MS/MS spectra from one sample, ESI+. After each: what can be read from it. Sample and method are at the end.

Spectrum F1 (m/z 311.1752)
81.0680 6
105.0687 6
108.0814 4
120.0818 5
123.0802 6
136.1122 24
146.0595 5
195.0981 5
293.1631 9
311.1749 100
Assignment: C19H23N2O2+; most likely C19H22N2O2 as [M+H]+. No structure assigned. Confidence 0.76. Elutes at 3.3 min.
Peak formulas, by exact mass: 105.0687 C8H9+; 108.0814 C7H10N+; 136.1122 C9H14N+; 146.0595 C9H8NO+; 293.1631 C19H21N2O+; 311.1749 C19H23N2O2+ (precursor)

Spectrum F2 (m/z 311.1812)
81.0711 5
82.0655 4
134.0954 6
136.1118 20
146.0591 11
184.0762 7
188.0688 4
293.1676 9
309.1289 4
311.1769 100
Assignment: Low-mass fragments fit 82.0655 C5H8N+. No confident formula. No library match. Elutes at 3.4 min.

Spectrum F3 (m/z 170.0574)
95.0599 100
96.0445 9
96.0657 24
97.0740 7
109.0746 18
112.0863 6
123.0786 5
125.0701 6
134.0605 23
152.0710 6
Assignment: Low-mass fragments fit 96.0445 C5H6NO+, 95.0599 C5H7N2+. No confident formula. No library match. Elutes at 0.2 min.

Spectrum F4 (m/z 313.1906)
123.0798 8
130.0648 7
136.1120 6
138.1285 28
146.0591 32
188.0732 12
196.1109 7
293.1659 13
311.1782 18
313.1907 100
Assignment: Tentative composition C19H25N2O2+. Elutes at 3.5 min.

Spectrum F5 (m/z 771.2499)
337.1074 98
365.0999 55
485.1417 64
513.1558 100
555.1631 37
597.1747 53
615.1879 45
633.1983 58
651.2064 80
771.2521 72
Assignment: No confident formula. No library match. Elutes at 3.8 min.

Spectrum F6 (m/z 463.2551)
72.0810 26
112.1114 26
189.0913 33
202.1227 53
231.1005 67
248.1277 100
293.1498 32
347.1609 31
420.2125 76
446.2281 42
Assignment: C23H35N4O6+; most likely C23H34N4O6 as [M+H]+. No structure assigned. Confidence 0.81. Elutes at 3.7 min.
Peak formulas, by exact mass: 72.0810 C4H10N+; 112.1114 C7H14N+; 189.0913 C12H13O2+; 202.1227 C13H16NO+; 231.1005 C14H15O3+; 248.1277 C14H18NO3+; 293.1498 C15H21N2O4+; 347.1609 C21H21N3O2+•; 420.2125 C21H30N3O6+; 446.2281 C23H32N3O6+

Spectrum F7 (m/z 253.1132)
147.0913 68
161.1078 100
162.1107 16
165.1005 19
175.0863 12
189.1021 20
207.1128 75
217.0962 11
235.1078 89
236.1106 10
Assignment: Low-mass fragments fit 147.0913 C9H11N2+. No confident formula. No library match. Elutes at 3.6 min.

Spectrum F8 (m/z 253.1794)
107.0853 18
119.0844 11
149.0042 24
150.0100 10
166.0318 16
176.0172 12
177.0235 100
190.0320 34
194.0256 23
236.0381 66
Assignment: Low-mass fragments fit 107.0853 C8H11+. No confident formula. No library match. Elutes at 3.4 min.

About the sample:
Study organism: Homo sapiens
Mass spectrometer: maXis
Sample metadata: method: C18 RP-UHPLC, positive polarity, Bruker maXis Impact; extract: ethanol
Data set: CIAO C18-LC-MS/MS Positive Polarity
MassIVE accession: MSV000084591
